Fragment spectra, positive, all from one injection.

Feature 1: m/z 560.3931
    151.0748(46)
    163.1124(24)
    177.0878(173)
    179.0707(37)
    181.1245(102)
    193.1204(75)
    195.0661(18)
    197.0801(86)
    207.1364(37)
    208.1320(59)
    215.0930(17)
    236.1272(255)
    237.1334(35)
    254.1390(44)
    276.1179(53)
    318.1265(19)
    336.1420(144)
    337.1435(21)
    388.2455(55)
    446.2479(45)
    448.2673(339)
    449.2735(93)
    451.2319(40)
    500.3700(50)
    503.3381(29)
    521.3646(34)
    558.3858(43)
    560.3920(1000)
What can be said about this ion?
Ion C31H55NNaO6+, likely [M+Na]+ of C31H55NO6; structure open. This scan alone may not settle the call. (p = 0.74). Retention 495 s.
Peaks:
500.3700: C29H51NNaO4+
448.2673: C23H39NNaO6+
388.2455: C21H35NNaO4+
336.1420: C15H23NNaO6+
254.1390: C13H20NO4+
236.1272: C13H18NO3+
208.1320: C12H18NO2+
207.1364: C11H20NaO2+
197.0801: C10H13O4+
193.1204: C10H18NaO2+
179.0707: C10H11O3+
177.0878: C9H14NaO2+
163.1124: C11H15O+
151.0748: C9H11O2+

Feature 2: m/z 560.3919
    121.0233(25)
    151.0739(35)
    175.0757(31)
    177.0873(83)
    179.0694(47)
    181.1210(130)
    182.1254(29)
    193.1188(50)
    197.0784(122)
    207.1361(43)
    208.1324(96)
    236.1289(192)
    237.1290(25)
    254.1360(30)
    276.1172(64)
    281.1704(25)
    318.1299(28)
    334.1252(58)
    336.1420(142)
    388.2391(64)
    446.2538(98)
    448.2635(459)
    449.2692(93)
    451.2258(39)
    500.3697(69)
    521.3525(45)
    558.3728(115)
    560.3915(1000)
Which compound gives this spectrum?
Tentative composition C31H55NNaO6+. This scan alone may not settle the call. Retention 496 s.

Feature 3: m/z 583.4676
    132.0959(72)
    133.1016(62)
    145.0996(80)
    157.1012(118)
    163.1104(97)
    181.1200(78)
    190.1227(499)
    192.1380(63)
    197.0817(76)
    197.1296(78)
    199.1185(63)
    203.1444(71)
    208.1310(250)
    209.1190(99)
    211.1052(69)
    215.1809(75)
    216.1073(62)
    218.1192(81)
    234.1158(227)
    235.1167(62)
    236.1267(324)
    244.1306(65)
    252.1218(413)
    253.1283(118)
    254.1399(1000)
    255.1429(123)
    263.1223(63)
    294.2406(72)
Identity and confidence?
Low-mass fragments fit 157.1012 C12H13+, 133.1016 C10H13+. Retention 500 s.

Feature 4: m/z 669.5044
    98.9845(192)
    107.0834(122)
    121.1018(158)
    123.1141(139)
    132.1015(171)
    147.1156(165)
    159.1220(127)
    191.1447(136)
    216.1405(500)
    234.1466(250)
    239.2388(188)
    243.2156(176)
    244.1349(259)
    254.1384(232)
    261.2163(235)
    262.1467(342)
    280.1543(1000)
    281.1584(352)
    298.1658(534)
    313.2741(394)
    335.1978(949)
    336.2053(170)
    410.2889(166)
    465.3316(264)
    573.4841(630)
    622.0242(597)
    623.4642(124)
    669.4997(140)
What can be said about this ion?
Tentative formulas, best first: C37H69N2O8+ (score 0.17, explains 72%). Precursor loses C2H6O to 623.4642. Low-mass fragments fit 121.1018 C9H13+. Retention 500 s.

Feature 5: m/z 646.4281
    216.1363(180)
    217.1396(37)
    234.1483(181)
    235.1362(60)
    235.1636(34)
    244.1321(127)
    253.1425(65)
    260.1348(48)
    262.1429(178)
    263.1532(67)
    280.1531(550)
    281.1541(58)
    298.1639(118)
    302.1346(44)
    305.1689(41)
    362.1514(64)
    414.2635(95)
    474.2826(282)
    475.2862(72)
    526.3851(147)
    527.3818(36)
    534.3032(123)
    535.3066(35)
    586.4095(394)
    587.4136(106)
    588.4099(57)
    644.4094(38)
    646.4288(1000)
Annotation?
Ion C35H61NNaO8+, likely [M+Na]+ of C35H61NO8; structure open. (p = 0.73). Retention 501 s.
Peaks:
646.4288: C35H61NNaO8+ precursor
534.3032: C27H45NNaO8+
526.3851: C31H53NNaO4+
474.2826: C25H41NNaO6+
302.1346: C15H21NNaO4+
298.1639: C15H24NO5+
262.1429: C15H20NO3+
253.1425: C14H21O4+
244.1321: C15H18NO2+
235.1362: C17H17N+•
234.1483: C14H20NO2+
216.1363: C12H19NNaO+

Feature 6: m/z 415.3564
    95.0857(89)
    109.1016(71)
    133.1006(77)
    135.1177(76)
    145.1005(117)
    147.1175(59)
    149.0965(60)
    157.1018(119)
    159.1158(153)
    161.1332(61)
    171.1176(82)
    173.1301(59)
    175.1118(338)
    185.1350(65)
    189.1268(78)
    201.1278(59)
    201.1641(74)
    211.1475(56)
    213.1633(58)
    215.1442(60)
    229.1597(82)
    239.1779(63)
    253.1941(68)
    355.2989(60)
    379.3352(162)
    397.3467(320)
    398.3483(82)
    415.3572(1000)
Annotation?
Ion C28H47O2+, likely [M+H]+ of C28H46O2; structure open. Class: Steroids and steroid derivatives. (p = 0.83). Retention 502 s.
Peaks:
415.3572: C28H47O2+ precursor
397.3467: C28H45O+
379.3352: C28H43+
355.2989: C25H39O+
229.1597: C16H21O+
213.1633: C16H21+
211.1475: C16H19+
201.1641: C15H21+
201.1278: C14H17O+
189.1268: C13H17O+
175.1118: C12H15O+
171.1176: C13H15+
161.1332: C12H17+
159.1158: C12H15+
157.1018: C12H13+
149.0965: C10H13O+
147.1175: C11H15+
145.1005: C11H13+
135.1177: C10H15+
133.1006: C10H13+
109.1016: C8H13+
95.0857: C7H11+
Structure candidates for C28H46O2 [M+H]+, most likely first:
CC(C)C(C)CCC(C)C1CCC2C3C(C=O)=C4CC(O)CCC4(C)C3CCC12C, p=17%
7-Ketocampesterol, CC(C)C(C)CCC(C)C1CCC2C3C(=O)C=C4CC(O)CCC4(C)C3CCC12C, p=12%
CCC(CCCC1CCC2C3C(=O)C=C4CC(O)CCC4(C)C3CCC12C)C(C)C, p=3%
other, p=68%

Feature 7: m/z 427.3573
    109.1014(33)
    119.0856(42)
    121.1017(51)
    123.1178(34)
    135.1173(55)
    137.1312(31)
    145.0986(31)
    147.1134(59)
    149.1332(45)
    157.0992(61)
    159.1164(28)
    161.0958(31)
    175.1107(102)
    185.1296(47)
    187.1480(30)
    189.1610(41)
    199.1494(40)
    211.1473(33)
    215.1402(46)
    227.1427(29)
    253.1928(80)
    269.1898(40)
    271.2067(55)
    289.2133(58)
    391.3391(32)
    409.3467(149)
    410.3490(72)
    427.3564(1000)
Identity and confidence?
Ion C29H47O2+, likely [M+H]+ of C29H46O2; structure open. Class: Steroids and steroid derivatives. (p = 0.77). Retention 507 s.
Peaks:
427.3564: C29H47O2+ precursor
409.3467: C29H45O+
271.2067: C19H27O+
269.1898: C19H25O+
227.1427: C16H19O+
211.1473: C16H19+
187.1480: C14H19+
175.1107: C12H15O+
161.0958: C11H13O+
159.1164: C12H15+
149.1332: C11H17+
135.1173: C10H15+
121.1017: C9H13+
119.0856: C9H11+
109.1014: C8H13+

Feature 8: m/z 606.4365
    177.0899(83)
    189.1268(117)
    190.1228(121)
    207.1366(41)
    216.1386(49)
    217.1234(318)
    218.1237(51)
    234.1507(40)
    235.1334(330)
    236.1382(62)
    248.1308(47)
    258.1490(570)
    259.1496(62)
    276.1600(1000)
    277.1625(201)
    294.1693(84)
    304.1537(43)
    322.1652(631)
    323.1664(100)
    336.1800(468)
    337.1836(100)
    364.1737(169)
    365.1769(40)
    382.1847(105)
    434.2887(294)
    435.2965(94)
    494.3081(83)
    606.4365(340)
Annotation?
Tentative composition C35H60NO7+. This scan alone may not settle the call. (p = 0.76). Retention 510 s.
Peaks:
606.4365: C35H60NO7+ precursor
434.2887: C25H40NO5+
382.1847: C19H28NO7+
364.1737: C19H26NO6+
336.1800: C18H26NO5+
322.1652: C17H24NO5+
304.1537: C17H22NO4+
294.1693: C16H24NO4+
276.1600: C16H22NO3+
258.1490: C16H20NO2+
235.1334: C14H19O3+
216.1386: C14H18NO+
190.1228: C12H16NO+
189.1268: C13H17O+
177.0899: C11H13O2+

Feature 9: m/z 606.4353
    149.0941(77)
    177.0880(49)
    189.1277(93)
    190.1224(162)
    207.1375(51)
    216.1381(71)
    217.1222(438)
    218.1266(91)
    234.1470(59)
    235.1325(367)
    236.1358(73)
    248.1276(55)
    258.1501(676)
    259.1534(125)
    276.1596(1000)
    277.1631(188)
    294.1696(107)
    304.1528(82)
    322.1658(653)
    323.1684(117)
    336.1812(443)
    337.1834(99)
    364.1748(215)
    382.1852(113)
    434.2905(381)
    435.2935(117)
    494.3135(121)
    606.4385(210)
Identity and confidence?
Tentative composition C35H60NO7+. This scan alone may not settle the call. (p = 0.74). Retention 511 s.
Peaks:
606.4385: C35H60NO7+ precursor
434.2905: C25H40NO5+
382.1852: C19H28NO7+
364.1748: C19H26NO6+
336.1812: C18H26NO5+
322.1658: C17H24NO5+
304.1528: C17H22NO4+
294.1696: C16H24NO4+
276.1596: C16H22NO3+
248.1276: C14H18NO3+
235.1325: C14H19O3+
217.1222: C14H17O2+
216.1381: C14H18NO+
207.1375: C13H19O2+
190.1224: C12H16NO+
189.1277: C13H17O+

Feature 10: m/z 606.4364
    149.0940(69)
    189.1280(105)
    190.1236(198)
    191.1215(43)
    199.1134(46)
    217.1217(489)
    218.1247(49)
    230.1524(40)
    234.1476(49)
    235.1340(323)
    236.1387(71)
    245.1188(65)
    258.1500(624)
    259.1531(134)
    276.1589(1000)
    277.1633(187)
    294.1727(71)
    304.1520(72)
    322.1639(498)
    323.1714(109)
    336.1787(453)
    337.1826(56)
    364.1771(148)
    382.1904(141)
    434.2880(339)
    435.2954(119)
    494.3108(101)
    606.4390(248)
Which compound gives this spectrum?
Tentative composition C35H60NO7+. This scan alone may not settle the call. (p = 0.75). Retention 512 s.
Peaks:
606.4390: C35H60NO7+ precursor
494.3108: C27H44NO7+
435.2954: C25H41NO5+•
434.2880: C25H40NO5+
336.1787: C18H26NO5+
323.1714: C17H25NO5+•
322.1639: C17H24NO5+
276.1589: C16H22NO3+
234.1476: C14H20NO2+
217.1217: C14H17O2+
189.1280: C13H17O+

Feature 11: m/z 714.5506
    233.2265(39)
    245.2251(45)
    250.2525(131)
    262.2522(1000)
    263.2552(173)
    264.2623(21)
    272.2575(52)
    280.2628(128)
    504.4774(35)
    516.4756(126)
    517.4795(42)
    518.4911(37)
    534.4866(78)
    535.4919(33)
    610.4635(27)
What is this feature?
Tentatively the lipid HexCer 34:2;O3 (C40H75NO9, [M+H]+). (p = 0.53). Retention 515 s.
Peaks:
534.4866: C34H64NO3+
516.4756: C34H62NO2+
280.2628: C18H34NO+
272.2575: C16H34NO2+
262.2522: C18H32N+
250.2525: C17H32N+
245.2251: C18H29+

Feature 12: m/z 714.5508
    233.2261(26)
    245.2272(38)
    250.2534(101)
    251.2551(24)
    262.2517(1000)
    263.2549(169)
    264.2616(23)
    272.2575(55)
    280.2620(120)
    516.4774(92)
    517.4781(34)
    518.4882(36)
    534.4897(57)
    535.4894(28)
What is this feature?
Tentatively the lipid HexCer 34:2;O3 (C40H75NO9, [M+H]+). (p = 0.53). Retention 516 s.
Peaks:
534.4897: C34H64NO3+
516.4774: C34H62NO2+
280.2620: C18H34NO+
272.2575: C16H34NO2+
262.2517: C18H32N+
250.2534: C17H32N+

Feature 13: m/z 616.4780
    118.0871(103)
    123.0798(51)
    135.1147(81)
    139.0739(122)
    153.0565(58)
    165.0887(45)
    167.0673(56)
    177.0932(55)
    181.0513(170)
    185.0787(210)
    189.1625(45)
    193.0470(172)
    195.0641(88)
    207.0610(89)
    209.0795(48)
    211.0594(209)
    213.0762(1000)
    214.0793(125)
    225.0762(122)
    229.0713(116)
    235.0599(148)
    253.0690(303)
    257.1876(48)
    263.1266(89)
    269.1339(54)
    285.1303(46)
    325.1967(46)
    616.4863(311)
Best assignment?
Reads as siloxane background ion. This scan alone may not settle the call. (p = 0.93). Retention 519 s.

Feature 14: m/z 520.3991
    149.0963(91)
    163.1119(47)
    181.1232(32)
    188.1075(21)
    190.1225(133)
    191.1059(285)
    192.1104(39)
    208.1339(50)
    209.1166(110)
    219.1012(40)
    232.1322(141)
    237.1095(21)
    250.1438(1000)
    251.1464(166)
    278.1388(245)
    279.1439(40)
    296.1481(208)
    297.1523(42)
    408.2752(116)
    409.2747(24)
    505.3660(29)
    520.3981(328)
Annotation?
Tentative formulas, best first: C31H54NO5+ (score 0.87, explains 77%). If C31H54NO5+: fragments: 408.2752 C23H38NO5+, 296.1481 C15H22NO5+, 278.1388 C15H20NO4+, 250.1438 C14H20NO3+, 232.1322 C14H18NO2+, 219.1012 C13H15O3+, 209.1166 C12H17O3+, 208.1339 C12H18NO2+, 191.1059 C12H15O2+, 190.1225 C12H16NO+, 163.1119 C11H15O+, 149.0963 C10H13O+. Retention 522 s.

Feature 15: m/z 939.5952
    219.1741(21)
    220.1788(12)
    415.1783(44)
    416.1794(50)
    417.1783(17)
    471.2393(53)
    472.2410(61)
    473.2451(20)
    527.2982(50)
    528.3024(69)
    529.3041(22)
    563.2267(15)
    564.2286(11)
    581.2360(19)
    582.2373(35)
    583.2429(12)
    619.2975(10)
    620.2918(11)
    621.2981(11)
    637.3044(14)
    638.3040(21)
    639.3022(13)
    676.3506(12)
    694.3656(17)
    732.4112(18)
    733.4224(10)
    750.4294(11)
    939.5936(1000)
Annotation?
Tentative composition C56H84NaO10+. (p = 0.57). Retention 522 s.
Peaks:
939.5936: C56H84NaO10+ precursor
694.3656: C38H55NaO10+•
638.3040: C34H47NaO10+•
620.2918: C34H45NaO9+•
471.2393: C27H35O7+
416.1794: C21H29NaO7+•
219.1741: C15H23O+
Structure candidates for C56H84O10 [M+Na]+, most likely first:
CC(C)(C)c1cc(CCC(=O)OCC(CO)(COC(=O)CCc2cc(C(C)(C)C)c(O)c(C(C)(C)C)c2)COC(=O)CCc2cc(C(C)(C)C)c(O)c(C(C)(C)C)c2)cc(C(C)(C)C)c1O, p=38%
other, p=62%

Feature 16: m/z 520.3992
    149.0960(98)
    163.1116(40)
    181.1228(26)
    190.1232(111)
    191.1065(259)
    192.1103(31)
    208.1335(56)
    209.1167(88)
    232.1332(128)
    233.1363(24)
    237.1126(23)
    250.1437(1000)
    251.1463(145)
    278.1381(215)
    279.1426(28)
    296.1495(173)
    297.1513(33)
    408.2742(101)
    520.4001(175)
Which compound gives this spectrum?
Tentative formulas, best first: C31H54NO5+ (score 0.88, explains 83%). If C31H54NO5+: fragment formulas: 408.2742 C23H38NO5+, 296.1495 C15H22NO5+, 278.1381 C15H20NO4+, 250.1437 C14H20NO3+, 232.1332 C14H18NO2+, 209.1167 C12H17O3+, 208.1335 C12H18NO2+, 191.1065 C12H15O2+, 190.1232 C12H16NO+, 163.1116 C11H15O+, 149.0960 C10H13O+. Retention 524 s.

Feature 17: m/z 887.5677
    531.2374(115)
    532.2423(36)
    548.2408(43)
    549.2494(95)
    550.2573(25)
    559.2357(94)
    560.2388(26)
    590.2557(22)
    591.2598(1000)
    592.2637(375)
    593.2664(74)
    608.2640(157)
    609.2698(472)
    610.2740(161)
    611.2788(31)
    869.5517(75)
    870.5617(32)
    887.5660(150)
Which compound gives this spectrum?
Tentative composition C55H75N4O6+. This ion alone may not settle the call. (p = 0.58). Retention 525 s.
Peaks:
887.5660: C55H75N4O6+ precursor
609.2698: C35H37N4O6+
608.2640: C35H36N4O6+•
591.2598: C35H35N4O5+
559.2357: C34H31N4O4+
549.2494: C33H33N4O4+
548.2408: C35H34NO5+
531.2374: C33H31N4O3+

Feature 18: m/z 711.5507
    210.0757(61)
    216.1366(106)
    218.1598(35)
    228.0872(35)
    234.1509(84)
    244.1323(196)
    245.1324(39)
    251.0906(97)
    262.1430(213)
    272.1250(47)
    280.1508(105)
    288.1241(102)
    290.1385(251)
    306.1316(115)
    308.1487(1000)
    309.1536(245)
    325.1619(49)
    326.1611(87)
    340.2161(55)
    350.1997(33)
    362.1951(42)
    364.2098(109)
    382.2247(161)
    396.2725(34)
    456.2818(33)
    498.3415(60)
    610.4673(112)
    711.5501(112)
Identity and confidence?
Tentative formulas, best first: C40H75N2O8+ (score 0.40, explains 88%). Retention 525 s.

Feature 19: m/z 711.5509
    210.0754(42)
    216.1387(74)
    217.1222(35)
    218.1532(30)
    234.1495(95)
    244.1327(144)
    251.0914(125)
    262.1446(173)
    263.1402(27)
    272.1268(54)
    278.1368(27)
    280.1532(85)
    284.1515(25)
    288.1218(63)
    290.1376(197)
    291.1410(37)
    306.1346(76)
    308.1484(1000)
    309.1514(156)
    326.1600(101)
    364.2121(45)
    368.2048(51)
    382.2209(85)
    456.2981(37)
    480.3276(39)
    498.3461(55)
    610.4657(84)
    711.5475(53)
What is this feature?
Tentative formulas, best first: C40H75N2O8+ (score 0.40, explains 93%). Retention 526 s.

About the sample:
Organism: Atta texana
MS platform: maXis
Material: fungus garden
Extract: dichloromethane-methanol (2:1)
Setting: fungus garden layer A
Method: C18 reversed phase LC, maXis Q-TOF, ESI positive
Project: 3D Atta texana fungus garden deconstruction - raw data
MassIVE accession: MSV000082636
